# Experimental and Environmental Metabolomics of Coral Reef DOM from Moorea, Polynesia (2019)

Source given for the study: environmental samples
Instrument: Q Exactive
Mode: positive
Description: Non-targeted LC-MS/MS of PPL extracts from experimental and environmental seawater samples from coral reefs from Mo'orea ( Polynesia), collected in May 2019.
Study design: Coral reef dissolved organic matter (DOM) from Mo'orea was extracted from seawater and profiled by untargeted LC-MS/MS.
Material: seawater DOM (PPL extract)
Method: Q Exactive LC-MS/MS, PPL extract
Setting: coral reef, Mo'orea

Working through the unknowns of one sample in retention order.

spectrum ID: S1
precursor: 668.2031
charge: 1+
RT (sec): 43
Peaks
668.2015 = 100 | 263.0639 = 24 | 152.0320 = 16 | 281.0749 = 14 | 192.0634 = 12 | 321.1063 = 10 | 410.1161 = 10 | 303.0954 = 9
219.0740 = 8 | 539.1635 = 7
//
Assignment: Likely formula C25H35N5O15 ([M+Na]+, ion C25H35N5NaO15+). Class: Carboxylic acids and derivatives. Another ion of the same compound would help confirm this.
Fragment ions: 152.0320 C5H7NNaO3+; 192.0634 C8H11NNaO3+; 219.0740 C9H12N2NaO3+; 263.0639 C10H12N2NaO5+; 281.0749 C10H14N2NaO6+; 303.0954 C13H16N2NaO5+; 321.1063 C13H18N2NaO6+; 668.2015 C25H35N5NaO15+ (precursor)

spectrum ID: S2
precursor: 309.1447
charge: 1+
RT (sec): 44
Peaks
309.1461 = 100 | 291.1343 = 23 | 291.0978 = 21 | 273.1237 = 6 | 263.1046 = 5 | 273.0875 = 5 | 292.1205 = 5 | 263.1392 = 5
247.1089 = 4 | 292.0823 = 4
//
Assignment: Ion formula C15H21N2O5+; adduct and structure open. This scan alone may not settle the call.
Fragment ions: 263.1392 C14H19N2O3+ (CH2O2 lost); 273.1237 C15H17N2O3+ (2 H2O lost); 291.1343 C15H19N2O4+ (H2O lost); 309.1461 C15H21N2O5+ (precursor)

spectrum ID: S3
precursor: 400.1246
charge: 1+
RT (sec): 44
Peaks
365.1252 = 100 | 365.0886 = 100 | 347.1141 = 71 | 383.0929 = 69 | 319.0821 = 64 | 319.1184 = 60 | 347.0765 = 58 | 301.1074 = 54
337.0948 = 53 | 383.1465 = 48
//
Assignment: Best ion formula, uncertain: C17H22NO10+.

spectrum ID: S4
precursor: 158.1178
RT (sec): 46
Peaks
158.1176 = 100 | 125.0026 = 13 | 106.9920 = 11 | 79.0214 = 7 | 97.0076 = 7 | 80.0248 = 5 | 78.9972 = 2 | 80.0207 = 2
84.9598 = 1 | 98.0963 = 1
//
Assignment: Best ion formula, uncertain: C8H16NO2+. Another ion of the same compound would help confirm this.

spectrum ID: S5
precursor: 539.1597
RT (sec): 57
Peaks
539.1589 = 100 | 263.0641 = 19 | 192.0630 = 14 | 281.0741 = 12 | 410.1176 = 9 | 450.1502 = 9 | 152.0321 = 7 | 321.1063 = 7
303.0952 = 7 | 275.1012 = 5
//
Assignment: Best ion formula, uncertain: C20H28N4NaO12+.
Fragment ions: 152.0321 C5H7NNaO3+; 192.0630 C8H11NNaO3+; 263.0641 C10H12N2NaO5+; 275.1012 C12H16N2NaO4+; 281.0741 C10H14N2NaO6+; 303.0952 C13H16N2NaO5+; 321.1063 C13H18N2NaO6+; 410.1176 C15H21N3NaO9+ (C5H7NO3 lost); 450.1502 C20H24N3O9+ (H4NNaO3 lost); 539.1589 C20H28N4NaO12+ (precursor)

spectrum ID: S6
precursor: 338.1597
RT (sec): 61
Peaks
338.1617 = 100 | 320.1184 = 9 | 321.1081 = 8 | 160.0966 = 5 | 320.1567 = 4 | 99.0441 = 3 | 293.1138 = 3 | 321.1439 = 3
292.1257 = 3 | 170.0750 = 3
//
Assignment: Best ion formula, uncertain: C17H24NO6+.
Fragment ions: 99.0441 C5H7O2+; 160.0966 C7H14NO3+ (C10H10O3 lost); 338.1617 C17H24NO6+ (precursor)

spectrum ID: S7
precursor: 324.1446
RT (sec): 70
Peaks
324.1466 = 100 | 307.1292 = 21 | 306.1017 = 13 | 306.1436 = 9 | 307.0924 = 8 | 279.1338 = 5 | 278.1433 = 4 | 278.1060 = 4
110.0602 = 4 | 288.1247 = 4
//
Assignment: Neutral losses: 2 H2O to 288.1247. Small ions: 110.0602 C6H8NO+.

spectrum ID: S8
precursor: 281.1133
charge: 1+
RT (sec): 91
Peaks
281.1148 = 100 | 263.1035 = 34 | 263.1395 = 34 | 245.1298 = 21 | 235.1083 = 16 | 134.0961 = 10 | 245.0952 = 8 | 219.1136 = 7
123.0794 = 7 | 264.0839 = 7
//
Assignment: Ion formula C13H17N2O5+; adduct and structure open. This scan alone may not settle the call.

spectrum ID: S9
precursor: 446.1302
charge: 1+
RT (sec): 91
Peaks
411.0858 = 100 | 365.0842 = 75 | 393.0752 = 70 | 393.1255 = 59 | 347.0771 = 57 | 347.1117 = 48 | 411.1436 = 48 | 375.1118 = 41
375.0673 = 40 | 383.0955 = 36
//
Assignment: Best ion formula, uncertain: C18H24NO12+.

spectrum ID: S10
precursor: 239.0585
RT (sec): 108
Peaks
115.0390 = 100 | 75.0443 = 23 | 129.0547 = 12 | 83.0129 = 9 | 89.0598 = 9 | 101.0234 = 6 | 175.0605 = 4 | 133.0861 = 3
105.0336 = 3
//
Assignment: Best ion formula, uncertain: C8H15O6S+.
Fragment ions: 75.0443 C3H7O2+ (C5H8O4S lost); 83.0129 C4H3O2+ (C4H12O4S lost); 89.0598 C4H9O2+ (C4H6O4S lost); 101.0234 C4H5O3+ (C4H10O3S lost); 115.0390 C5H7O3+ (C3H8O3S lost); 129.0547 C6H9O3+ (C2H6O3S lost); 175.0605 C7H11O5+ (CH4OS lost)

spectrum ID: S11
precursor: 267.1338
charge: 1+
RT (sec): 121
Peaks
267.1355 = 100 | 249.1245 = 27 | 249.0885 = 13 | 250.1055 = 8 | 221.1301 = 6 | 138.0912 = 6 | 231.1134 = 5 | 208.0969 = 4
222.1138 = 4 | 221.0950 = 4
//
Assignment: Ion formula C13H19N2O4+; adduct and structure open.

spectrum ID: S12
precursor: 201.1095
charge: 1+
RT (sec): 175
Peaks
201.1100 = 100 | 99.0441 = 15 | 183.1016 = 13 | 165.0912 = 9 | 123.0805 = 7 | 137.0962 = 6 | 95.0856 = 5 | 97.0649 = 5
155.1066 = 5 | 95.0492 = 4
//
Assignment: Likely formula C8H18O4 ([M+Na]+, ion C8H18NaO4+). Another ion of the same compound would help confirm this.
Fragment ions: 95.0492 C6H7O+ (C2H11NaO3 lost); 95.0856 C7H11+ (CH7NaO4 lost); 97.0649 C6H9O+ (C2H9NaO3 lost); 99.0441 C5H7O2+ (C3H11NaO2 lost); 123.0805 C8H11O+ (H7NaO3 lost); 201.1100 C8H18NaO4+ (precursor)

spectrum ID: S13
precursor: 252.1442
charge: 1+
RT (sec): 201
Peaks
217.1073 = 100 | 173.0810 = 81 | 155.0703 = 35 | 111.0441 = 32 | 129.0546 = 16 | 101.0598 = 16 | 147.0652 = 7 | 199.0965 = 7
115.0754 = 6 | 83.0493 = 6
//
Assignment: [M+NH4]+ of C10H18O6; best candidate, uncertain: 6-[2-(2-hydroxyethoxy)ethoxy]-6-oxohexanoic acid, O=C(O)CCCCC(=O)OCCOCCO.
Ranked candidates for C10H18O6 [M+NH4]+: 6-[2-(2-hydroxyethoxy)ethoxy]-6-oxohexanoic acid, O=C(O)CCCCC(=O)OCCOCCO (64%); bis(2-hydroxyethyl) hexanedioate, O=C(CCCCC(=O)OCCO)OCCO (15%); not listed (21%)
Fragment ions: 83.0493 C5H7O+ (C5H15NO5 lost); 101.0598 C5H9O2+ (C5H13NO4 lost); 111.0441 C6H7O2+ (C4H15NO4 lost); 115.0754 C6H11O2+ (C4H11NO4 lost); 129.0546 C6H9O3+ (C4H13NO3 lost); 147.0652 C6H11O4+ (C4H11NO2 lost); 155.0703 C8H11O3+ (C2H11NO3 lost); 173.0810 C8H13O4+ (C2H9NO2 lost); 199.0965 C10H15O4+ (2 H2O + NH3 lost); 217.1073 C10H17O5+ (H2O + NH3 lost)

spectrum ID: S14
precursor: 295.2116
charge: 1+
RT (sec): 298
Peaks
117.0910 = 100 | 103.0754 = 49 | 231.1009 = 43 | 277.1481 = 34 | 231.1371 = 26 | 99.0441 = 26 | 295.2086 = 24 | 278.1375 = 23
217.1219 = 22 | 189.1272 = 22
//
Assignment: Likely formula C14H30O6 ([M+H]+, ion C14H31O6+).
Fragment ions: 99.0441 C5H7O2+ (C9H24O4 lost); 103.0754 C5H11O2+ (C9H20O4 lost); 117.0910 C6H13O2+ (C8H18O4 lost); 295.2086 C14H31O6+ (precursor)

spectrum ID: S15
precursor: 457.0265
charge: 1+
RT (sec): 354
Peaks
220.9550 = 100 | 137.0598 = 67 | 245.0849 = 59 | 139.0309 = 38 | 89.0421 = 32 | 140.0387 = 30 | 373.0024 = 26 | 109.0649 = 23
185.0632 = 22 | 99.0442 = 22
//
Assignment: Small ions: 137.0598 C8H9O2+, 109.0649 C7H9O+, 99.0442 C5H7O2+.

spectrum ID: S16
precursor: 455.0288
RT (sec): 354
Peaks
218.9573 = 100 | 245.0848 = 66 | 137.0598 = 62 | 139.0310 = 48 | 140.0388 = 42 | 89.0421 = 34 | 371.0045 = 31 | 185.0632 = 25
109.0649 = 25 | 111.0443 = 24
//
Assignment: Small ions: 137.0598 C8H9O2+, 111.0443 C6H7O2+, 109.0649 C7H9O+.

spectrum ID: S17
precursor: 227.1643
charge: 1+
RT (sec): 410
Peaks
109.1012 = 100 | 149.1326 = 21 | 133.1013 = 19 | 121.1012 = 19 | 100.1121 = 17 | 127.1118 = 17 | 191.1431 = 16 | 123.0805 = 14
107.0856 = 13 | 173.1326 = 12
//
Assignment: Likely formula C13H22O3 ([M+H]+, ion C13H23O3+).
Fragment ions: 107.0856 C8H11+ (C5H12O3 lost); 109.1012 C8H13+ (C5H10O3 lost); 121.1012 C9H13+ (C4H10O3 lost); 123.0805 C8H11O+ (C5H12O2 lost); 127.1118 C8H15O+ (C5H8O2 lost); 133.1013 C10H13+ (C3H10O3 lost); 149.1326 C11H17+ (C2H6O3 lost); 173.1326 C13H17+ (3 H2O lost); 191.1431 C13H19O+ (2 H2O lost)

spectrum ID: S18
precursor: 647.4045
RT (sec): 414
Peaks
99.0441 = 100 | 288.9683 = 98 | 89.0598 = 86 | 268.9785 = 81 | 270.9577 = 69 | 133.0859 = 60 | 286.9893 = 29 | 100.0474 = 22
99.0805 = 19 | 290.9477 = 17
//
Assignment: Likely formula C29H56O14 ([M+NH4]+, ion C29H60NO14+). What was isolated is the M+1 isotope of that ion.

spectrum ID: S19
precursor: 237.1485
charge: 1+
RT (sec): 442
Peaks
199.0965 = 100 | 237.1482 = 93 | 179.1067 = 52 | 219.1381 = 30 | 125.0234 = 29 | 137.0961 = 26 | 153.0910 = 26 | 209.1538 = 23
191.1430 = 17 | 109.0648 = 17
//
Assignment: Ion formula C14H21O3+; adduct and structure open.
Fragment ions: 109.0648 C7H9O+ (C7H12O2 lost); 125.0234 C6H5O3+ (C8H16 lost); 137.0961 C9H13O+ (C5H8O2 lost); 153.0910 C9H13O2+ (C5H8O lost); 179.1067 C11H15O2+ (C3H6O lost); 191.1430 C13H19O+ (CH2O2 lost); 209.1538 C13H21O2+ (CO lost); 219.1381 C14H19O2+ (H2O lost); 237.1482 C14H21O3+ (precursor)

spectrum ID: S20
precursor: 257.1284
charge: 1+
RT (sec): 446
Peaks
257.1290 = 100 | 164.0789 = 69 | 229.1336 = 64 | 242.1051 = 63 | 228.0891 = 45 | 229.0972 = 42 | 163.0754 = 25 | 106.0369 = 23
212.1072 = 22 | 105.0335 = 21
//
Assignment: Ion formula C15H17N2O2+; adduct and structure open.
Fragment ions: 105.0335 C7H5O+ (C8H12N2O lost); 163.0754 C10H11O2+ (C5H6N2 lost); 212.1072 C14H14NO+ (CH3NO lost); 228.0891 C13H12N2O2+•; 229.0972 C13H13N2O2+ (C2H4 lost); 229.1336 C14H17N2O+ (CO lost); 242.1051 C14H14N2O2+•; 257.1290 C15H17N2O2+ (precursor)

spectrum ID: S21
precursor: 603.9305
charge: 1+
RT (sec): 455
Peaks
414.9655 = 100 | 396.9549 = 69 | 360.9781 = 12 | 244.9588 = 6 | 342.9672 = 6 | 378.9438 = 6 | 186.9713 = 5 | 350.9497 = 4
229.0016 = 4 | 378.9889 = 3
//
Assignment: Likely inorganic or metal-containing ion.

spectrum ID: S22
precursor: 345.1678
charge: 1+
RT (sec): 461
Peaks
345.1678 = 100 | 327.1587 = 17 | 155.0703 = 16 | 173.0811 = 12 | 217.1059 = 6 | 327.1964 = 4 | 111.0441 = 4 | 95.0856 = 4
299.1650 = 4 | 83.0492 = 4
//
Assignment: Small ions: 173.0811 C8H13O4+, 155.0703 C8H11O3+, 111.0441 C6H7O2+, 95.0856 C7H11+, 83.0492 C5H7O+.

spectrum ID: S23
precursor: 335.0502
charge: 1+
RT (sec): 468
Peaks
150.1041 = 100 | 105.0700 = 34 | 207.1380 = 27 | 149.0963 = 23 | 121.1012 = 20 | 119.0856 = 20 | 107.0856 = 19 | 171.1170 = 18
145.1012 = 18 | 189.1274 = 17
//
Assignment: Small ions: 121.1012 C9H13+, 119.0856 C9H11+, 107.0856 C8H11+, 105.0700 C8H9+.

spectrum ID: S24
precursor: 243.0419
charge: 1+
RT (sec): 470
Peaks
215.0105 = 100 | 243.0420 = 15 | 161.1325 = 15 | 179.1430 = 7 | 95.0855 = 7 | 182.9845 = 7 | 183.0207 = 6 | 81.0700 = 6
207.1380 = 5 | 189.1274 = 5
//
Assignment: Best ion formula, uncertain: C11H12ClO4+. Another ion of the same compound would help confirm this.
Fragment ions: 81.0700 C6H9+ (C5H3ClO4 lost); 95.0855 C7H11+ (C4HClO4 lost); 182.9845 C8H4ClO3+ (C3H8O lost); 183.0207 C9H8ClO2+ (C2H4O2 lost); 215.0105 C9H8ClO4+ (C2H4 lost); 243.0420 C11H12ClO4+ (precursor)

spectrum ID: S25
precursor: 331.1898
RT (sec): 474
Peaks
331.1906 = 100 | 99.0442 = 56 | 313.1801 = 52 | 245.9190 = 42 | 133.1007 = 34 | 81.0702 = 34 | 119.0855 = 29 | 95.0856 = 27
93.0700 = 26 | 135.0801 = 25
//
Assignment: Best ion formula, uncertain: C20H27O4+.
Fragment ions: 81.0702 C6H9+; 93.0700 C7H9+; 95.0856 C7H11+; 99.0442 C5H7O2+; 119.0855 C9H11+; 133.1007 C10H13+ (C10H14O4 lost); 135.0801 C9H11O+ (C11H16O3 lost); 313.1801 C20H25O3+ (H2O lost); 331.1906 C20H27O4+ (precursor)

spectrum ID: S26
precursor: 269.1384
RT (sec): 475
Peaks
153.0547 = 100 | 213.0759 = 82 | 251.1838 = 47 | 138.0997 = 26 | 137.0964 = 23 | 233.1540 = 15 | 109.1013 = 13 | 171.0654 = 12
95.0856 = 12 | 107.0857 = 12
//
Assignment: Likely formula C14H20O5 ([M+H]+, ion C14H21O5+).
Fragment ions: 95.0856 C7H11+ (C7H10O5 lost); 107.0857 C8H11+ (C6H10O5 lost); 109.1013 C8H13+ (C6H8O5 lost); 137.0964 C9H13O+ (C5H8O4 lost); 153.0547 C8H9O3+ (C6H12O2 lost); 171.0654 C8H11O4+ (C6H10O lost); 213.0759 C10H13O5+ (C4H8 lost)

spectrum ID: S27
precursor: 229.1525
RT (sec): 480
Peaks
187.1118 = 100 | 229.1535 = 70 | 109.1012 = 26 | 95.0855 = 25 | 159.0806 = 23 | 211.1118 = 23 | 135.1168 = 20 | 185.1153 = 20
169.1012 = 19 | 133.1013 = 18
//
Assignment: Best ion formula, uncertain: C14H18N3+. What was isolated is the M+1 isotope of that ion.

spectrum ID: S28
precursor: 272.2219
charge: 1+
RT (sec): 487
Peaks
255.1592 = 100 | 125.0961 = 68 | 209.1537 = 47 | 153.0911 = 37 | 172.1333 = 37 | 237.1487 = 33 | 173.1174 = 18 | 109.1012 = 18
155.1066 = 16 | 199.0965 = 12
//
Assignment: Ion formula C15H30NO3+; adduct and structure open.
Fragment ions: 109.1012 C8H13+ (C7H17NO3 lost); 125.0961 C8H13O+ (C7H17NO2 lost); 155.1066 C9H15O2+ (C6H15NO lost); 172.1333 C9H18NO2+ (C6H12O lost); 173.1174 C9H17O3+ (C6H13N lost); 209.1537 C13H21O2+ (C2H9NO lost)

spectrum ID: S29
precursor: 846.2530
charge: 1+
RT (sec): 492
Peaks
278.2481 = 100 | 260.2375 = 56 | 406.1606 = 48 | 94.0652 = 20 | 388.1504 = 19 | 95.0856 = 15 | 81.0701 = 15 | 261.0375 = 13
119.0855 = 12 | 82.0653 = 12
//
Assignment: Small ions: 119.0855 C9H11+, 95.0856 C7H11+, 94.0652 C6H8N+, 82.0653 C5H8N+, 81.0701 C6H9+.

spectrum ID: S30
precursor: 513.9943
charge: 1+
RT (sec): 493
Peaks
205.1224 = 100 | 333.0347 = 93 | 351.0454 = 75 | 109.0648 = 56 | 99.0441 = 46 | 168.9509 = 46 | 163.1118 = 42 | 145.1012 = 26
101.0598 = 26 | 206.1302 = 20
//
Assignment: Small ions: 163.1118 C11H15O+, 145.1012 C11H13+, 109.0648 C7H9O+, 101.0598 C5H9O2+, 99.0441 C5H7O2+.
